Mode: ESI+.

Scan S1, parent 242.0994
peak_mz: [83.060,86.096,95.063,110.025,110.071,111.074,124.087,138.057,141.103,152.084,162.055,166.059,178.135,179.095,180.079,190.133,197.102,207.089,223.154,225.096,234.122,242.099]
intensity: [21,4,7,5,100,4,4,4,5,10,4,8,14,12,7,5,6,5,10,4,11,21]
ion: [null,"C5H12N+",null,null,null,null,null,null,null,"C9H12O2+•",null,null,null,null,null,null,null,null,null,null,null,"C9H17NNaO5+ precursor"]
Annotation: Likely pantothenic acid, CC(C)(CO)C(O)C(=O)NCCC(=O)O (C9H17NO5, [M+Na]+). Another ion of the same compound would help confirm this. It comes off at 39 s.

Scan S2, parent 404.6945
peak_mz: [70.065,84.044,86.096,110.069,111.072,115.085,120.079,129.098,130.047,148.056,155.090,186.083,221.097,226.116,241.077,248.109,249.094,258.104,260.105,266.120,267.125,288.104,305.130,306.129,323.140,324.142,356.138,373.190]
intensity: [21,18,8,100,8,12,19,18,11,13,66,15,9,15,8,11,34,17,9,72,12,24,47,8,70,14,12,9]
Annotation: By mass alone: 86.096 C5H12N+, 84.044 C4H6NO+, 70.065 C4H8N+. Commonly read as 84.044 (glutamate or glutamine fragment), 70.065 (proline immonium), though other structures fit. It comes off at 124 s.

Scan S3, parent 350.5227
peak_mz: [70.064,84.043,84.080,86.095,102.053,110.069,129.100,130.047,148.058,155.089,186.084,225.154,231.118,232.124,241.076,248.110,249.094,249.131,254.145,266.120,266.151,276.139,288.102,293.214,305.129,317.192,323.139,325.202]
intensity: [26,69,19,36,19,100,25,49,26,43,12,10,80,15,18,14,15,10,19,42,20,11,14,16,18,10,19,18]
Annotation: By mass alone: 84.080 C5H10N+, 70.064 C4H8N+. Commonly read as 84.080 (lysine or pipecolate immonium), 70.064 (proline immonium), though other structures fit. It comes off at 140 s.

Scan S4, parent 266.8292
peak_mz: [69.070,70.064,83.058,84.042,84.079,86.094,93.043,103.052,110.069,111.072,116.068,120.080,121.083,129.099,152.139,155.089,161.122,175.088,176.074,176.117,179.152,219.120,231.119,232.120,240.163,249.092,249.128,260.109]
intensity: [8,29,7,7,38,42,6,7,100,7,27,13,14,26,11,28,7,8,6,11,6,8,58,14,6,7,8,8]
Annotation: Not annotated. It comes off at 141 s.

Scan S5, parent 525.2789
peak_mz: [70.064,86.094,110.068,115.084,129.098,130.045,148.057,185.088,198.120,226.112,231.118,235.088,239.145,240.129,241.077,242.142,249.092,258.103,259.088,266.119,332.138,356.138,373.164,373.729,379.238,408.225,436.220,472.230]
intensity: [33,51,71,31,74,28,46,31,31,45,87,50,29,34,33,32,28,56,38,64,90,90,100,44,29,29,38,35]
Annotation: By mass alone: 70.064 C4H8N+. Commonly read as 70.064 (proline immonium), though other structures fit. It comes off at 141 s.

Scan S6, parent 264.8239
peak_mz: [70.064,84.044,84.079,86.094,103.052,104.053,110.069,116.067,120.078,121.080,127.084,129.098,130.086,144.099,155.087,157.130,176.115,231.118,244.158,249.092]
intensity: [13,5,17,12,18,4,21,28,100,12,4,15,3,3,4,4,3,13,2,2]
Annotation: No confident match or formula. It comes off at 143 s.

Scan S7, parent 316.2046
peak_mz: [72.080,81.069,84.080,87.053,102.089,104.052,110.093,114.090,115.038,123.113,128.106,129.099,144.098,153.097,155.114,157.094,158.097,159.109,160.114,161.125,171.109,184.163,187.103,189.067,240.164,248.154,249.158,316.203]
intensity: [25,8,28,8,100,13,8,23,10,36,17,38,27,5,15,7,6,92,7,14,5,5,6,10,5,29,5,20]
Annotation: By mass alone: 158.097 C11H12N+, 84.080 C5H10N+, 81.069 C6H9+, 72.080 C4H10N+. Commonly read as 84.080 (lysine or pipecolate immonium), though other structures fit. It comes off at 146 s.

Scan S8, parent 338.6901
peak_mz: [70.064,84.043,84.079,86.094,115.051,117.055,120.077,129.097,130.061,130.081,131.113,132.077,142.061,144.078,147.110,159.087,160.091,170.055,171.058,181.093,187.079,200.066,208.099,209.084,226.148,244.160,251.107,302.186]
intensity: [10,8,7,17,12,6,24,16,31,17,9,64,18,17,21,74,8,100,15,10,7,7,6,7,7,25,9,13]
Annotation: By mass alone: 117.055 C5H9O3+, 70.064 C4H8N+. It comes off at 159 s.

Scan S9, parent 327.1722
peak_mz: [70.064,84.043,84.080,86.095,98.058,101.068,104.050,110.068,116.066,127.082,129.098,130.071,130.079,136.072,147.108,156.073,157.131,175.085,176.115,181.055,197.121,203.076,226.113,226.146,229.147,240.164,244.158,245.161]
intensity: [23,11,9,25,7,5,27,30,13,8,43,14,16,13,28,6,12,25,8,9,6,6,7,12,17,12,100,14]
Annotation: Neutral losses: C6H12O6 to 147.108. By mass alone: 104.050 C7H6N+, 84.080 C5H10N+. It comes off at 160 s.

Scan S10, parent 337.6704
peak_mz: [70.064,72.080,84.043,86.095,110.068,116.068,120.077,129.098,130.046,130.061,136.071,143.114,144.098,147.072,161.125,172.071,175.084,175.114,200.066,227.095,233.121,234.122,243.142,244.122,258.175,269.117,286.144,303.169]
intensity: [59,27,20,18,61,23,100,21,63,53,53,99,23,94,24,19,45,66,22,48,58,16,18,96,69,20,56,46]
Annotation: By mass alone: 72.080 C4H10N+, 70.064 C4H8N+. Commonly read as 70.064 (proline immonium), though other structures fit. It comes off at 165 s.

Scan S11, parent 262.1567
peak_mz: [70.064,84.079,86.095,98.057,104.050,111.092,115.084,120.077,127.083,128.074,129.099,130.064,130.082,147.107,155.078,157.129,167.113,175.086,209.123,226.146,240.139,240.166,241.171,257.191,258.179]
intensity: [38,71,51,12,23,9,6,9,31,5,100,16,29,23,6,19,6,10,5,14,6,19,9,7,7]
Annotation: By mass alone: 111.092 C6H11N2+, 104.050 C7H6N+, 70.064 C4H8N+. Commonly read as 70.064 (proline immonium), though other structures fit. It comes off at 168 s.

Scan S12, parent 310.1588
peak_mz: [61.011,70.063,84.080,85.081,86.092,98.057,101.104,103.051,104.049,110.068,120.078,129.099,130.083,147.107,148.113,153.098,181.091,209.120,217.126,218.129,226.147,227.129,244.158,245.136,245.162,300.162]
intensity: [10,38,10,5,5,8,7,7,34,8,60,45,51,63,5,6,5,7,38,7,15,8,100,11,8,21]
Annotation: By mass alone: 104.049 C7H6N+, 84.080 C5H10N+. It comes off at 175 s.

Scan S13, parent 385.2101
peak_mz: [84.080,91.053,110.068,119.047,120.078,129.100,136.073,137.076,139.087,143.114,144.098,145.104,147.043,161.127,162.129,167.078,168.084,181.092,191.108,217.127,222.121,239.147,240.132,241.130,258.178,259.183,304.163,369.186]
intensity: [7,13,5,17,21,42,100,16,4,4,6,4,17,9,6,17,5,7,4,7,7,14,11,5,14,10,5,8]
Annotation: By mass alone: 162.129 C11H16N+, 84.080 C5H10N+. It comes off at 198 s.

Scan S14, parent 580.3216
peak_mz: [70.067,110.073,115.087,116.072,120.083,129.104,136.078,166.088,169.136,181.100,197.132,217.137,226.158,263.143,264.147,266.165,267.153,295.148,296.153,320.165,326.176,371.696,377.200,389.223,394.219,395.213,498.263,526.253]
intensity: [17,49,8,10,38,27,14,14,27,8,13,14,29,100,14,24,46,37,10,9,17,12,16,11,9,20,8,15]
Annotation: By mass alone: 115.087 C5H11N2O+. It comes off at 219 s.

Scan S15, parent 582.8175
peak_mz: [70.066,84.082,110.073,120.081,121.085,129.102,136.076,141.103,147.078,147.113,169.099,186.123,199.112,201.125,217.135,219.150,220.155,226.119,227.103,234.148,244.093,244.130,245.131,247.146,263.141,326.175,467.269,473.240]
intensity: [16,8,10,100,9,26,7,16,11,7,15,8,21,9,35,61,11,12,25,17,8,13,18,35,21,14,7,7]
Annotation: By mass alone: 141.103 C7H13N2O+, 84.082 C5H10N+, 70.066 C4H8N+. Commonly read as 70.066 (proline immonium), though other structures fit. It comes off at 227 s.

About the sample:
Species: Mus musculus
Mass spectrometer: impact
Method: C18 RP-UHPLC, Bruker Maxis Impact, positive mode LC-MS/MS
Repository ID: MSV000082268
